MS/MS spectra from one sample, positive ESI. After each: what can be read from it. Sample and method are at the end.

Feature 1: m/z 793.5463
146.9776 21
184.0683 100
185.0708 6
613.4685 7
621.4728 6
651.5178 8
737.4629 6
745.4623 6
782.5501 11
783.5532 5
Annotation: Best ion formula, uncertain: C45H79NO8P+. The selected precursor is its M+1 isotope peak. Eluted at 9.1 min.

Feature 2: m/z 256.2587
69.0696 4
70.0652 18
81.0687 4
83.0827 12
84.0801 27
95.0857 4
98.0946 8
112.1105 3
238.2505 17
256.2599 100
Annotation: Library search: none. No confident formula. Eluted at 8.7 min.

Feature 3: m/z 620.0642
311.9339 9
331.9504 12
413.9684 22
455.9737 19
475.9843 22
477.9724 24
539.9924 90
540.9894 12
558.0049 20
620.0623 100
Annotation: Likely inorganic or metal-containing ion. Eluted at 9.3 min.

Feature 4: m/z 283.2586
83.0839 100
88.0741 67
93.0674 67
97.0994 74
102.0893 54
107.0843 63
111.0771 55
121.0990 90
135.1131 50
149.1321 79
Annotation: Likely formula C18H34O2 ([M+H]+, ion C18H35O2+). Eluted at 8.4 min.
Peaks:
- 149.1321 C11H17+
- 121.0990 C9H13+
- 107.0843 C8H11+
- 97.0994 C7H13+
- 83.0839 C6H11+

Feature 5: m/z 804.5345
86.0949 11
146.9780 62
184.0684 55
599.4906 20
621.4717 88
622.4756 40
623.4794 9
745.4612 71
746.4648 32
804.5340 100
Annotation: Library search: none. No confident formula. Mass differences fit C3H9N to 745.4612. By mass alone: 86.0949 C5H12N+. Eluted at 9.0 min.

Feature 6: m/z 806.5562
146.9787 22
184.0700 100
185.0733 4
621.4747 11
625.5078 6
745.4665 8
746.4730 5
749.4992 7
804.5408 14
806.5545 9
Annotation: Ion formula C46H81NO8P+; adduct and structure open. Eluted at 8.4 min.

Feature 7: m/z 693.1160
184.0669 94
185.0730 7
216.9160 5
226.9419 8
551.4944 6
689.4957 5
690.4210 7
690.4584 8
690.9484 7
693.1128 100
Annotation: Likely inorganic or metal-containing ion. This scan alone may not settle the call. Eluted at 9.8 min.

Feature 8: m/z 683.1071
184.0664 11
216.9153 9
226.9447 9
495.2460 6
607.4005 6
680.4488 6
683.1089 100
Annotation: Likely inorganic or metal-containing ion. This scan alone may not settle the call. Eluted at 10.1 min.

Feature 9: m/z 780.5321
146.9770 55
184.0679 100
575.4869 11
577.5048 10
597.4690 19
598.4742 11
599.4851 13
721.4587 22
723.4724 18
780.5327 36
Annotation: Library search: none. No confident formula. Mass differences fit C3H9N to 721.4587. Eluted at 10.1 min.

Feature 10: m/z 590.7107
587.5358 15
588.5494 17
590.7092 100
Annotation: Likely inorganic or metal-containing ion. Eluted at 9.4 min.

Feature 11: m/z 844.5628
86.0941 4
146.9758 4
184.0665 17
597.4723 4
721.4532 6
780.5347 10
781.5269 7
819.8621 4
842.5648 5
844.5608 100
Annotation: Best ion formula, uncertain: C45H83NO11P+. This scan alone may not settle the call. Eluted at 10.0 min.

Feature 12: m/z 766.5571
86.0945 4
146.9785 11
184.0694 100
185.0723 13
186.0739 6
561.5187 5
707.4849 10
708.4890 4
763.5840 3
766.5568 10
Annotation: Best ion formula, uncertain: C40H81NO10P+. Eluted at 8.8 min.

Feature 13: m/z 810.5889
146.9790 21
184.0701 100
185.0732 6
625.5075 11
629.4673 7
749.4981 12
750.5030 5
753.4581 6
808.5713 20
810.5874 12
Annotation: Ion formula C46H85NO8P+; adduct and structure open. This scan alone may not settle the call. Eluted at 8.3 min.

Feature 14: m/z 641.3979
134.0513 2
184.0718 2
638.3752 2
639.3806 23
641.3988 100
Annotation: Best ion formula, uncertain: C36H58NaO8+. This scan alone may not settle the call. Eluted at 8.4 min.

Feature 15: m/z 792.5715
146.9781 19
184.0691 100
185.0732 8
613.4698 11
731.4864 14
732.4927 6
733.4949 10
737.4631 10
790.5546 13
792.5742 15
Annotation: Best ion formula, uncertain: C42H83NO10P+. This scan alone may not settle the call. Eluted at 9.0 min.

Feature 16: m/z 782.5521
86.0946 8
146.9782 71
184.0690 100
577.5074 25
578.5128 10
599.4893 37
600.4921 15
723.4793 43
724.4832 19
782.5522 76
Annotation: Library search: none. No confident formula. Mass differences fit C3H9N to 723.4793. By mass alone: 86.0946 C5H12N+. Eluted at 8.9 min.

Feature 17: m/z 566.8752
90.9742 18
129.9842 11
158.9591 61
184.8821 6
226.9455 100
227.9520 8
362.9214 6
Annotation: Likely inorganic or metal-containing ion. Eluted at 10.5 min.

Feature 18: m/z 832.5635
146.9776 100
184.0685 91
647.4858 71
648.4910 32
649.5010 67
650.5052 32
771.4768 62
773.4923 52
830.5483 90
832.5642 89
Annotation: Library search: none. No confident formula. Mass differences fit C3H9N to 773.4923. Eluted at 9.2 min.

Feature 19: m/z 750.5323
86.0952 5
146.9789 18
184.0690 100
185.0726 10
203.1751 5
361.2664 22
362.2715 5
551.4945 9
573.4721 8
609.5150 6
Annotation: Ion formula C43H77NO7P+; adduct and structure open. Eluted at 8.8 min.

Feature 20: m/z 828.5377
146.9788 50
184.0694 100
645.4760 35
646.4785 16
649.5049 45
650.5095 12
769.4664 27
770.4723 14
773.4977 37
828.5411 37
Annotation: Best ion formula, uncertain: C46H80NNaO8P+. Eluted at 8.6 min.
Peaks:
- 828.5411 C46H80NNaO8P+ (precursor)
- 773.4977 C43H75NaO8P+ (C3H5N lost)
- 770.4723 C42H70NNaO8P+ (C4H10 lost)
- 769.4664 C43H71NaO8P+ (C3H9N lost)

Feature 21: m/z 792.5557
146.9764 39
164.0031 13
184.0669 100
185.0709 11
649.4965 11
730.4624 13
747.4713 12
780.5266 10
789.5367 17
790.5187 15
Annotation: Best ion formula, uncertain: C45H79NO8P+. This scan alone may not settle the call. Much of the strong signal is not assigned to this ion. Eluted at 9.7 min.

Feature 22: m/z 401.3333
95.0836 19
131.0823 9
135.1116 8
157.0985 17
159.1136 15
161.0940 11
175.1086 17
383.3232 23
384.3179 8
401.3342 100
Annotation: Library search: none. No confident formula. Mass differences fit H2O to 383.3232. Eluted at 8.9 min.

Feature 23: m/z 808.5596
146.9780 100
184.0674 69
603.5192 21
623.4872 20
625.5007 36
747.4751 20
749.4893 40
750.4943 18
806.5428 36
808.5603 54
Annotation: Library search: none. No confident formula. Mass differences fit C3H9N to 749.4893. Eluted at 10.2 min.

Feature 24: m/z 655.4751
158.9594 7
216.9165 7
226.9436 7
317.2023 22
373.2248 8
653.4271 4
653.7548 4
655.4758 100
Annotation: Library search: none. Ranked ion formulas (unconfirmed): C34H69N2NaO6P+ 0.09. Eluted at 10.4 min.

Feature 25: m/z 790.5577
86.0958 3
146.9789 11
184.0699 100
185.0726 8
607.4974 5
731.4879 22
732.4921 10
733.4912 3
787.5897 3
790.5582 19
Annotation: Ion formula C42H81NO10P+; adduct and structure open. This scan alone may not settle the call. Eluted at 8.5 min.

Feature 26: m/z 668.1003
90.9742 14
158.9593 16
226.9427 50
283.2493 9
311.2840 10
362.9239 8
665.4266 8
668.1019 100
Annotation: Likely inorganic or metal-containing ion. This scan alone may not settle the call. Eluted at 10.2 min.

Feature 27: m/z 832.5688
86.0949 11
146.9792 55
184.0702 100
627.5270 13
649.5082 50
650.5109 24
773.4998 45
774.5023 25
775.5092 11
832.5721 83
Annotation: Best ion formula, uncertain: C46H84NNaO8P+. Likely class: Glycerophospholipids. Eluted at 8.3 min.
Peaks:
- 832.5721 C46H84NNaO8P+ (precursor)
- 774.5023 C42H74NNaO8P+ (C4H10 lost)
- 773.4998 C43H75NaO8P+ (C3H9N lost)
- 86.0949 C5H12N+

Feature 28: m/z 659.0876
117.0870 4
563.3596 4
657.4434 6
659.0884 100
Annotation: Likely inorganic or metal-containing ion. This scan alone may not settle the call. Eluted at 9.7 min.

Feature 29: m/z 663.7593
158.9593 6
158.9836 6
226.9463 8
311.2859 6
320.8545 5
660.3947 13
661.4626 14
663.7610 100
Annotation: Likely inorganic or metal-containing ion. This scan alone may not settle the call. Eluted at 9.9 min.

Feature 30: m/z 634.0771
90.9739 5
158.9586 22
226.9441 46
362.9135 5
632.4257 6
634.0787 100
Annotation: Likely inorganic or metal-containing ion. Eluted at 10.0 min.

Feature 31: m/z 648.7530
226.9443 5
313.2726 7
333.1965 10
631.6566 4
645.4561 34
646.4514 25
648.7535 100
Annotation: Likely inorganic or metal-containing ion. This scan alone may not settle the call. Eluted at 10.0 min.

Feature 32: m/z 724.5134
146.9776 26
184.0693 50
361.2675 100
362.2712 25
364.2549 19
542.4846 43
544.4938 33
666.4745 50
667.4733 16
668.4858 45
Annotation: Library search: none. No confident formula. Eluted at 8.6 min.

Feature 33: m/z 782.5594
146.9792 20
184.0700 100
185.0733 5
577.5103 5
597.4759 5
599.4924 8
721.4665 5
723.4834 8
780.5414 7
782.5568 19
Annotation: Best ion formula, uncertain: C42H82NNaO8P+. Likely class: Glycerophospholipids. Eluted at 8.3 min.
Peaks:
- 782.5568 C42H82NNaO8P+ (precursor)
- 723.4834 C39H73NaO8P+ (C3H9N lost)

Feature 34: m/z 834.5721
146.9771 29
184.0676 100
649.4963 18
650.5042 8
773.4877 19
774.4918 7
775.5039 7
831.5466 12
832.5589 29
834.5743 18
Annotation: Best ion formula, uncertain: C40H84NO16+. The call may need more than this one scan. Eluted at 9.5 min.

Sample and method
Species: Mus musculus
Acquired on: impact
Study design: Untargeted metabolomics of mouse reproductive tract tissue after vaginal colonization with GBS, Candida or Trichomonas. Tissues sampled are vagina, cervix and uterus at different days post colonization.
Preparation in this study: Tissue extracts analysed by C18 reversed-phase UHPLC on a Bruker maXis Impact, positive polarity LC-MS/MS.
Method: C18 RP-UHPLC positive maXis Impact
Material: uterus
Accession: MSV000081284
